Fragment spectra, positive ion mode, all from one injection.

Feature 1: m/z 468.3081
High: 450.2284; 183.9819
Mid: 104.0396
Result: Ion formula C22H47NO7P+; adduct and structure open. A better scan would help confirm this. Some main peaks are unassigned, so the spectrum may be mixed. Elutes at 379 s.

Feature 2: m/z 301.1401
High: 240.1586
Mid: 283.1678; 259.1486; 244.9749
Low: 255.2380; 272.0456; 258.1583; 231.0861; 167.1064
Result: Ion formula probably C16H22NaO4+. A better scan would help confirm this. Some main peaks are unassigned, so the spectrum may be mixed. Elutes at 407 s.

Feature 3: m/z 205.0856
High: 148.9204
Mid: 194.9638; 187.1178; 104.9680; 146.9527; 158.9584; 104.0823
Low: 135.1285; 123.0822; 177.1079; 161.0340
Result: Ion formula probably C12H13O3+. A better scan would help confirm this. Some main peaks are unassigned, so the spectrum may be mixed. Elutes at 388 s.

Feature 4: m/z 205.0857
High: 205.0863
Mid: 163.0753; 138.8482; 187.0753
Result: C12H13O3+; most likely C12H12O3 as [M+H]+. No structure assigned. Elutes at 375 s.
Structure candidates for C12H12O3 [M+H]+, most likely first: Heptacyclosordarianone, CC(=O)C1=CCc2cccc(O)c2CO1: 0.06 | 3-[(4-hydroxyphenyl)methylidene]pentane-2,4-dione, CC(=O)C(=Cc1ccc(O)cc1)C(C)=O: 0.05 | none of these: 0.89
Peaks: 163.0753: C10H11O2+ (C2H2O lost) | 187.0753: C12H11O2+ (H2O lost) | 205.0863: precursor

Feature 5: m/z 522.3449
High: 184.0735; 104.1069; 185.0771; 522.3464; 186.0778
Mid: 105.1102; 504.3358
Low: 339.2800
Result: Tentatively the lipid LPC 18:2 (C26H50NO7P, [M+H]+). What was isolated is the M+2 isotope of that ion. Elutes at 408 s.

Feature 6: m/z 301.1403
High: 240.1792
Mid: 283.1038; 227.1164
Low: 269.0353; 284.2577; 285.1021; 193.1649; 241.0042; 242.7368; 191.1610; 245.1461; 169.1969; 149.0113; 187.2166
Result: Ion formula C16H22NaO4+; adduct and structure open. Another ion of the same compound would help confirm this. Some main peaks are unassigned, so the spectrum may be mixed. Elutes at 389 s.

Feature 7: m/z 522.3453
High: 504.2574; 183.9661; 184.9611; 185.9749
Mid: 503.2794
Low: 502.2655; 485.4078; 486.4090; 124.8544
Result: Ion formula probably C26H51NO7P+. What was isolated is the M+2 isotope of that ion. Elutes at 398 s.

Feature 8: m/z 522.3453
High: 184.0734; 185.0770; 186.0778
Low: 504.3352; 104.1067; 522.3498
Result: Tentatively the lipid LPC 18:2 (C26H50NO7P, [M+H]+). What was isolated is the M+2 isotope of that ion. Elutes at 398 s.

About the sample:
Acquired on: LTQ Velos ETD
Run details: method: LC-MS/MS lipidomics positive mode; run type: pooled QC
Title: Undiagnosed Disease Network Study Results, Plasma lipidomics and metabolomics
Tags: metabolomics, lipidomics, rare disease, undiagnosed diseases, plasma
